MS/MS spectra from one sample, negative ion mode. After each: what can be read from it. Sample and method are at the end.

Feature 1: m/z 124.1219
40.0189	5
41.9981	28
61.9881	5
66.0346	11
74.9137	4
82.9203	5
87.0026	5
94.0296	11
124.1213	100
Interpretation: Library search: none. No formula scored well. RT 17 s. Collision energy 35.

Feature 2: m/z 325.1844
59.0134	12	C2H3O2-
61.9880	8
76.9207	3
79.9570	5
116.9281	4
149.0405	4
155.0822	4
183.0117	100	C8H7O3S- (C10H22 lost)
184.0150	62
185.0228	13
193.1467	3
197.0276	9	C9H9O3S- (C9H20 lost)
198.0311	7
Interpretation: Likely formula C18H30O3S ([M-H]-, ion C18H29O3S-). Likely class: Benzene and substituted derivatives. This scan alone may not settle the call. RT 18 s. Collision energy 35.
Candidates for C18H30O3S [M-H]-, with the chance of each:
4-dodecan-3-ylbenzenesulfonic acid, CCCCCCCCCC(CC)c1ccc(S(=O)(=O)O)cc1 0.07
Dodecylbenzenesulfonic acid, CCCCCCCCCCCCc1ccc(S(=O)(=O)O)cc1 0.06
4-dodecan-2-ylbenzenesulfonic acid, CCCCCCCCCCC(C)c1ccc(S(=O)(=O)O)cc1 0.05
other 0.82

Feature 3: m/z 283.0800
59.0135	18	C2H3O2-
60.0391	9
80.9648	13
178.8968	10
238.1783	10
267.0471	11	C16H11O2S- (CH4 lost)
267.1808	10
268.0556	37	C16H12O2S-•
283.0793	100	precursor
Interpretation: Ion formula probably C17H15O2S-. This scan alone may not settle the call. The spectrum may be mixed. RT 18 s. Collision energy 35.

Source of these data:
Sample origin: Homo sapiens
Mass spectrometer: Thermo Orbitrap Fusion Lumos Tribrid
Run details: treatment: CD19 CAR T cell therapy; time: day 28 after CAR T infusion; clinical group: leukemia, short-term responder to CD19 CAR T therapy; material: bone marrow serum; method: HILIC negative; outcome: Short term responders
Title: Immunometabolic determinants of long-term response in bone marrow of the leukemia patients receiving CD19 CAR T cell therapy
